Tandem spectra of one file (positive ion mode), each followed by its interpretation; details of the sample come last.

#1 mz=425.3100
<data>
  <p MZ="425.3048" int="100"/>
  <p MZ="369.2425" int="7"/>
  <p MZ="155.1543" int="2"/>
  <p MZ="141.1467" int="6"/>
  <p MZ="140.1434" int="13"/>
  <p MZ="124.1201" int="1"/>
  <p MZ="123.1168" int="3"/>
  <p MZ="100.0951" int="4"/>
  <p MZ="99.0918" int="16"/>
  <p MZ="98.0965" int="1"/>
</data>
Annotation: Small ions: 155.1543 C9H19N2+, 140.1434 C9H18N+, 123.1168 C9H15+, 99.0918 C5H11N2+, 98.0965 C6H12N+. Retention 34.5 min.

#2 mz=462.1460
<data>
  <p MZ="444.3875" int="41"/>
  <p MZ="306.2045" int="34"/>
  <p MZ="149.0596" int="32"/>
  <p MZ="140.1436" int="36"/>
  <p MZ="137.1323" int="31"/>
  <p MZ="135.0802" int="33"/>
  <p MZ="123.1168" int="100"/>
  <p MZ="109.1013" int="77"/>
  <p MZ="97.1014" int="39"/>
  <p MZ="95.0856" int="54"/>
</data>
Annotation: Likely formula C22H30ClNO4S ([M+Na]+, ion C22H30ClNNaO4S+). Retention 35.5 min.
Possible structures for C22H30ClNO4S [M+Na]+ (probability): Cc1cc(Cl)ccc1S(=O)(=O)NCC1C2CCC(CC2)C1C=CCCCC(=O)O, p=38%; other, p=62%
Assigned peaks: 95.0856 C7H11+; 97.1014 C7H13+; 109.1013 C8H13+; 123.1168 C9H15+; 135.0802 C9H11O+; 137.1323 C10H17+; 140.1436 C9H18N+; 149.0596 C9H9O2+

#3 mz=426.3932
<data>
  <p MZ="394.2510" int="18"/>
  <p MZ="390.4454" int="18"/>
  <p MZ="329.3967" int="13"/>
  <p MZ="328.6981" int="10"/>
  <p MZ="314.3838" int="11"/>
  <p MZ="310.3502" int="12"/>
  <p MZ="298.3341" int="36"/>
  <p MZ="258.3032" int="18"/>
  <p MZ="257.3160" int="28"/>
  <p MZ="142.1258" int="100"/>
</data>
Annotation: Best ion formula, uncertain: C26H52NO3+. Some main peaks are unassigned, so the spectrum may be mixed. Retention 40.1 min.

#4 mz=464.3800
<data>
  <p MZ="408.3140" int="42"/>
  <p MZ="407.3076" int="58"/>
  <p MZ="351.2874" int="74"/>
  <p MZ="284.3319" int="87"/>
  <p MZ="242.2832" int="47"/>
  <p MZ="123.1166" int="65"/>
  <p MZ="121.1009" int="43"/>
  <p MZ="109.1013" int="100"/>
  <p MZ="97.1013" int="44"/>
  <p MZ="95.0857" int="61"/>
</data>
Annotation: Small ions: 123.1166 C9H15+, 121.1009 C9H13+, 109.1013 C8H13+, 97.1013 C7H13+, 95.0857 C7H11+. Retention 41.6 min.

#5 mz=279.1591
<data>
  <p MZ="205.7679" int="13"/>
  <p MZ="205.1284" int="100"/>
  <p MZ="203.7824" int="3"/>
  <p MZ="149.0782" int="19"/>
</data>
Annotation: Best ion formula, uncertain: C16H23O4+. Some main peaks are unassigned, so the spectrum may be mixed. Retention 42.7 min.

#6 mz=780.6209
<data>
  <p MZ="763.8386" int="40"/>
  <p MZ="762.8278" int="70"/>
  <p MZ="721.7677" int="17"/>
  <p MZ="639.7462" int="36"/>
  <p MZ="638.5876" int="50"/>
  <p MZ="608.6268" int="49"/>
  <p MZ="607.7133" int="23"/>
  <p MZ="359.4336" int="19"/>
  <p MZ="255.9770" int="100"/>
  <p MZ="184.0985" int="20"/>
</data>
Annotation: Best ion formula, uncertain: C42H86NO11+. A better scan would help confirm this. Some main peaks are unassigned, so the spectrum may be mixed. Retention 47.5 min.

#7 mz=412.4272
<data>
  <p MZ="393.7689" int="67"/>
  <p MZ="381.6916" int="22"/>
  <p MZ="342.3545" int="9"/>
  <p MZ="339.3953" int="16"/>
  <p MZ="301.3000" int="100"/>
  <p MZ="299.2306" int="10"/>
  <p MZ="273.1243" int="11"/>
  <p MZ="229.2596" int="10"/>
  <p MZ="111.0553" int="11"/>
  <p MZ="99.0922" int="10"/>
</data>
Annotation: Small ions: 111.0553 C5H7N2O+, 99.0922 C5H11N2+. Retention 50.5 min.

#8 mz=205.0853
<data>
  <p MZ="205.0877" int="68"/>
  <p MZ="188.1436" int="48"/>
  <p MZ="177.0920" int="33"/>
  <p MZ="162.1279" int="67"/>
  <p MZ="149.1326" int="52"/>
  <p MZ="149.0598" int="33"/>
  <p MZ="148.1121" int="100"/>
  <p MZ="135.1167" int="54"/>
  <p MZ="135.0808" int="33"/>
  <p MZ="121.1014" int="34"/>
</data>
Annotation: Best ion formula, uncertain: C12H13O3+. This spectrum alone may not be enough to confirm it. Retention 52.3 min.

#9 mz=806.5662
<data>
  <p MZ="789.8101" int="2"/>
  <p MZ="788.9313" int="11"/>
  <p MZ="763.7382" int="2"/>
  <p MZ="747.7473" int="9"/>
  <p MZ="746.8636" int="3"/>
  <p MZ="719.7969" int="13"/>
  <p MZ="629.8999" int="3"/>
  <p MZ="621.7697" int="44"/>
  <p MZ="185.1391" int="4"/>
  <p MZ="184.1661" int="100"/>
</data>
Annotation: Best ion formula, uncertain: C46H81NO8P+. A better scan would help confirm this. Some main peaks are unassigned, so the spectrum may be mixed. Retention 52.5 min.

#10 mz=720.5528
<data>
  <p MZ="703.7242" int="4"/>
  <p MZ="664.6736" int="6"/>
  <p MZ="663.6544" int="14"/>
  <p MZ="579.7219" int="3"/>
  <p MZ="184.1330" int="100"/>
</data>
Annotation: Best ion formula, uncertain: C39H79NO8P+. Likely class: Glycerophospholipids. Retention 53.3 min.
Assigned peaks: 184.1330 C10H18NO2+

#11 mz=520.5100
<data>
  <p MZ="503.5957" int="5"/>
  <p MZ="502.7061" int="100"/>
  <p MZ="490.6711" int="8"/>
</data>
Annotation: Composition C34H66NO2+; not identified further. A better scan would help confirm this. Some main peaks are unassigned, so the spectrum may be mixed. Retention 53.6 min.

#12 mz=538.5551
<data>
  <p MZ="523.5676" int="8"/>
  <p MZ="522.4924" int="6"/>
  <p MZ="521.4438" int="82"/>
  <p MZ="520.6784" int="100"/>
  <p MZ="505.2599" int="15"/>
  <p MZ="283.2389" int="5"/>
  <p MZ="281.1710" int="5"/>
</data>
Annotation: Best ion formula, uncertain: C35H72NO2+. Retention 55.8 min.

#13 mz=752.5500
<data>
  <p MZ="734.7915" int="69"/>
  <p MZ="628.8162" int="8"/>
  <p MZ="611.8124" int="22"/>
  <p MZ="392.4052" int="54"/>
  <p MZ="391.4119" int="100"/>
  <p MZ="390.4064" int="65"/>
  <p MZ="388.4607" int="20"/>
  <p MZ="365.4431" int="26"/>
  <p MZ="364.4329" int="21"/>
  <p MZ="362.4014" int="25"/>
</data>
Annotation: Best ion formula, uncertain: C43H77NO7P+. What was isolated is the M+2 isotope of that ion. Retention 56.6 min.

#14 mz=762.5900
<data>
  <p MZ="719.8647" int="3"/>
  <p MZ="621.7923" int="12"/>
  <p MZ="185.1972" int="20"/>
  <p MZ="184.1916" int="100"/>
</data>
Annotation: Best ion formula, uncertain: C42H83NO8P+. What was isolated is the M+2 isotope of that ion. Retention 58.2 min.

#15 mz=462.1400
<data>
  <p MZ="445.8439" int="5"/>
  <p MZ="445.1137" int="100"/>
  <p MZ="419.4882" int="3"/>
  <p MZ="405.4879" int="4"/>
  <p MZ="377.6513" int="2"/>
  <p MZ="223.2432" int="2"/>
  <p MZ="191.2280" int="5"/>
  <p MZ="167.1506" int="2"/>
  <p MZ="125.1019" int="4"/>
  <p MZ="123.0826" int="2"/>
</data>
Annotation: Neutral losses: NH3 to 445.1137. Tentative formulas, best first: C22H24NO10+ (32% of fragment height). Retention 60.4 min.

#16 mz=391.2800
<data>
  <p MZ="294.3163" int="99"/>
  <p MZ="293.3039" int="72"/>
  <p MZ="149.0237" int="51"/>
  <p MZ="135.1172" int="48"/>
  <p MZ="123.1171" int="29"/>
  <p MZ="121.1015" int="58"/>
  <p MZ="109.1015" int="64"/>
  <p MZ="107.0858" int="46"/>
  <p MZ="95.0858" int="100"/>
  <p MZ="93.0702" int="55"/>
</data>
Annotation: Best ion formula, uncertain: C24H39O4+. Retention 60.4 min.
Assigned peaks: 93.0702 C7H9+; 95.0858 C7H11+; 107.0858 C8H11+; 109.1015 C8H13+; 121.1015 C9H13+; 123.1171 C9H15+; 135.1172 C10H15+; 149.0237 C8H5O3+

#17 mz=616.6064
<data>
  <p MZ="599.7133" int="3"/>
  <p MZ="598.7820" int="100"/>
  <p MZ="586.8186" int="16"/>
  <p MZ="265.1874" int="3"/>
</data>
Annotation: Composition C41H78NO2+; not identified further. A better scan would help confirm this. Some main peaks are unassigned, so the spectrum may be mixed. Retention 63.3 min.

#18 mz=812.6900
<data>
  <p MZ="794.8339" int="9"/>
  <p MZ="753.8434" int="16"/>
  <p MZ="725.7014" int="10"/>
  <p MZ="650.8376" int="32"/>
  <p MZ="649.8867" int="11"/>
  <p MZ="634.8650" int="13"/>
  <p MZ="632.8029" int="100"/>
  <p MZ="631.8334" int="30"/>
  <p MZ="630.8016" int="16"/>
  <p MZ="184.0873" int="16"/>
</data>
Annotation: Best ion formula, uncertain: C48H92NO8+. What was isolated is the M+2 isotope of that ion. Retention 63.5 min.

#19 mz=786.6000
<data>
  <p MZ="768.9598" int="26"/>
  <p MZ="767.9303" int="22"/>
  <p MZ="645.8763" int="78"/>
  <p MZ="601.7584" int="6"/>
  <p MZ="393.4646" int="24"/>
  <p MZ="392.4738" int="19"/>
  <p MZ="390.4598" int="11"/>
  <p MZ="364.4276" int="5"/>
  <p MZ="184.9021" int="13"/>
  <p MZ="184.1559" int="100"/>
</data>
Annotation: Best ion formula, uncertain: C44H85NO8P+. Some main peaks are unassigned, so the spectrum may be mixed. Retention 64.3 min.

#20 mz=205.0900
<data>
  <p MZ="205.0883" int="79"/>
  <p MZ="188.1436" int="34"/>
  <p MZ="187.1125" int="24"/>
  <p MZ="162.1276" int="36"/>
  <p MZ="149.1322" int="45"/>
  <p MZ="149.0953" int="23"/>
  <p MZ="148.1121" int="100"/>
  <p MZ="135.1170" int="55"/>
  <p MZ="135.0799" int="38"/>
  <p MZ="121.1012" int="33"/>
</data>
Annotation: Unknown. Retention 64.4 min.

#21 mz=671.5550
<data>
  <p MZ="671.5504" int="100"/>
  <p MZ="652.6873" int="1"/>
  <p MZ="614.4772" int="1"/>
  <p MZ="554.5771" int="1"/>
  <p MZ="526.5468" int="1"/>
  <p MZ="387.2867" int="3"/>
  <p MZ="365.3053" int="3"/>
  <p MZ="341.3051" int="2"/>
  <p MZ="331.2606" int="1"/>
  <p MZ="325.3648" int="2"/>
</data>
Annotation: Tentative formulas, best first: C38H75N2O7+ (65% of fragment height). Retention 64.5 min.

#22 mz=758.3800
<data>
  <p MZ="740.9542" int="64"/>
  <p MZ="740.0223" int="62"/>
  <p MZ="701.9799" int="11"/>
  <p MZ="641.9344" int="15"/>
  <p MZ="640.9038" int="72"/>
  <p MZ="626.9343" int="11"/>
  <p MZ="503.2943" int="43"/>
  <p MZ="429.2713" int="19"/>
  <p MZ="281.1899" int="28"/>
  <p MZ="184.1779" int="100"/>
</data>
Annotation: Best ion formula, uncertain: C38H56N5O9S+. Some main peaks are unassigned, so the spectrum may be mixed. Retention 64.6 min.

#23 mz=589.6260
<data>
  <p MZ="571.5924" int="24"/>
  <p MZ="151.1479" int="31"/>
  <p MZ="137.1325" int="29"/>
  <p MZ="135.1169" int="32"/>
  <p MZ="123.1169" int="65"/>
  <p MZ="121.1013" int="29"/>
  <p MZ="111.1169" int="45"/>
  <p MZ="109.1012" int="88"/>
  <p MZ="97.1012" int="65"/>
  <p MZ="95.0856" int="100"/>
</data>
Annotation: Tentative formulas, best first: C41H81O+ (88% of fragment height). Top candidate: [M+H]+ of C41H80O. If C41H81O+: fragments: 151.1479 C11H19+, 137.1325 C10H17+, 135.1169 C10H15+, 123.1169 C9H15+, 121.1013 C9H13+, 111.1169 C8H15+, 109.1012 C8H13+, 97.1012 C7H13+, 95.0856 C7H11+. Retention 66.9 min.

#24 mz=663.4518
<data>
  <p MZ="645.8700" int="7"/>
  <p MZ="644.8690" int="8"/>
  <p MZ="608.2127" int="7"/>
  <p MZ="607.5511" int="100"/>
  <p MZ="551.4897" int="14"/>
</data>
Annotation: Composition C42H64O4P+; not identified further. A better scan would help confirm this. Some main peaks are unassigned, so the spectrum may be mixed. Retention 67.7 min.

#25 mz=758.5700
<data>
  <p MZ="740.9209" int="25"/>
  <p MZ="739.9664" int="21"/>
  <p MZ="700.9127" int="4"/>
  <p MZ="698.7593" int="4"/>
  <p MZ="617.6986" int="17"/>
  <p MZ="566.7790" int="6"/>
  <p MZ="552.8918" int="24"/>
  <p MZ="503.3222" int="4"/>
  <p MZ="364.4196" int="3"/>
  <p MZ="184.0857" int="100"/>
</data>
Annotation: Best ion formula, uncertain: C42H81NO8P+. Retention 67.7 min.

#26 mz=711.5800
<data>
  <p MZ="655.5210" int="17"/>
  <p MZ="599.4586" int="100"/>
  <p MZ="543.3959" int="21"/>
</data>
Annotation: Neutral losses: C4H8 to 655.5210. Tentative formulas, best first: C46H80O3P+ (94% of fragment height). Retention 67.9 min.

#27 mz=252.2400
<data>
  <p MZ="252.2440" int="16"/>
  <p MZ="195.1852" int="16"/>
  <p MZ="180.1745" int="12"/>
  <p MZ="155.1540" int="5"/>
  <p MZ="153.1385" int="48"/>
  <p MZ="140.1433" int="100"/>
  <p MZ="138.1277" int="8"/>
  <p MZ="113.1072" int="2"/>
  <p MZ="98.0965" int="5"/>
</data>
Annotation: Likely formula C15H29N3 ([M+H]+, ion C15H30N3+). Retention 68.3 min.
Assigned peaks: 98.0965 C6H12N+; 138.1277 C9H16N+; 140.1433 C9H18N+; 153.1385 C9H17N2+ loss of C6H13N; 155.1540 C9H19N2+ loss of C6H11N; 180.1745 C12H22N+ loss of C3H8N2; 195.1852 C12H23N2+ loss of C3H7N; 252.2440 precursor

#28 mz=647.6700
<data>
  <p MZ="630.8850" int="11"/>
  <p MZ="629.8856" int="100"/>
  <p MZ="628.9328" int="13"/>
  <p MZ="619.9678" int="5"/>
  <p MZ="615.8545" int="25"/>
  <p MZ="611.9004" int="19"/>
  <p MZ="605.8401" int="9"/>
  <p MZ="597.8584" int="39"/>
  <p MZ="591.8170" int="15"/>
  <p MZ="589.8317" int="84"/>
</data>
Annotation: Best ion formula, uncertain: C44H87O2+. A better scan would help confirm this. Retention 69.1 min.

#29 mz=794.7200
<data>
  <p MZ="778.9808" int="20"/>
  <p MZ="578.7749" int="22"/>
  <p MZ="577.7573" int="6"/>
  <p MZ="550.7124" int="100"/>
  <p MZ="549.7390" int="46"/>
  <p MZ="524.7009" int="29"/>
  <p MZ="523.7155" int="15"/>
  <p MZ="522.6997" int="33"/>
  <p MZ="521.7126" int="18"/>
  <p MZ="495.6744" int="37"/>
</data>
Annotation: Best ion formula, uncertain: C49H96NO6+. Retention 69.7 min.

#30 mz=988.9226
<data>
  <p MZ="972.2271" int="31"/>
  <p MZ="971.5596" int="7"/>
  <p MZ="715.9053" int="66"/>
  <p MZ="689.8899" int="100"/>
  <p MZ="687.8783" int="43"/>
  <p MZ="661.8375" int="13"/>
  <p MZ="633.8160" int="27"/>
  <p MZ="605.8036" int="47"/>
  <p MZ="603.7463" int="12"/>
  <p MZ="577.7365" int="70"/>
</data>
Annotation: Best ion formula, uncertain: C63H122NO6+. Retention 73.8 min.

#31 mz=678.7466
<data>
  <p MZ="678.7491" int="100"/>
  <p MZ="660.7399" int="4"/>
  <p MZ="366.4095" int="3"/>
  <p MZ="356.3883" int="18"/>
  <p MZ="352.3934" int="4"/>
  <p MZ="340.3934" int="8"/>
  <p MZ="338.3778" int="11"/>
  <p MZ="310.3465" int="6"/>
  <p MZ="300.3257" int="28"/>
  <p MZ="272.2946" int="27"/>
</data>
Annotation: Neutral losses: H2O to 660.7399. Tentative formulas, best first: C46H96NO+ (100% of fragment height). If C46H96NO+: assigned ions: 660.7399 C46H94N+, 366.4095 C25H52N+, 356.3883 C23H50NO+, 352.3934 C24H50N+, 340.3934 C23H50N+, 338.3778 C23H48N+, 310.3465 C21H44N+, 300.3257 C19H42NO+, 272.2946 C17H38NO+. Retention 75.0 min.

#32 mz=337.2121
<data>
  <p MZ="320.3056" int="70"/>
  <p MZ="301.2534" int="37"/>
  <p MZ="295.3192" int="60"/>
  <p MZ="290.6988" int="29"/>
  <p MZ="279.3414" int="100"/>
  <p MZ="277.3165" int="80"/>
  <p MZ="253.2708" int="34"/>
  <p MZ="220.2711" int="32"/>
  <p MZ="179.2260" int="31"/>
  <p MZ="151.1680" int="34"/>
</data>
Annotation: Best ion formula, uncertain: C18H29N2O4+. Some main peaks are unassigned, so the spectrum may be mixed. Retention 80.9 min.

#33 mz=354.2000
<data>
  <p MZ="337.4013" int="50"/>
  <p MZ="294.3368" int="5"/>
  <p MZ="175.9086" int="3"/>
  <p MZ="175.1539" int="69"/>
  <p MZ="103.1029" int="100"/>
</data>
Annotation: Best ion formula, uncertain: C15H29N3NaO5+. Some main peaks are unassigned, so the spectrum may be mixed. Retention 83.0 min.

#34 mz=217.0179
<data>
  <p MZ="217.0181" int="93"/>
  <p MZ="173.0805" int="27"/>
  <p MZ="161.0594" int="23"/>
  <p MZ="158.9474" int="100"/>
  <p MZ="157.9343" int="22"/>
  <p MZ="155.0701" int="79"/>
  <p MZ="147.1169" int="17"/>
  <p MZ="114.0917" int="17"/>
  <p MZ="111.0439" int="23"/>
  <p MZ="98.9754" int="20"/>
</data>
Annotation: Not annotated. Retention 83.8 min.

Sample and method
Sample origin: Homo sapiens
MS platform: LTQ Orbitrap Velos
Preparation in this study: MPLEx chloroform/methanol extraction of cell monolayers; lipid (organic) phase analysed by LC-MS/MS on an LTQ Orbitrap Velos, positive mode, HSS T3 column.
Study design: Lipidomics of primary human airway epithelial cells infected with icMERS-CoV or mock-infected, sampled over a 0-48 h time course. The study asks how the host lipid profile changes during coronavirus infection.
Sample metadata: treatment: mock infection; material: primary human airway epithelial cells; time: 12 h; method: lipidomics LC-MS/MS positive mode, HSS T3 column, LTQ Orbitrap Velos
Project: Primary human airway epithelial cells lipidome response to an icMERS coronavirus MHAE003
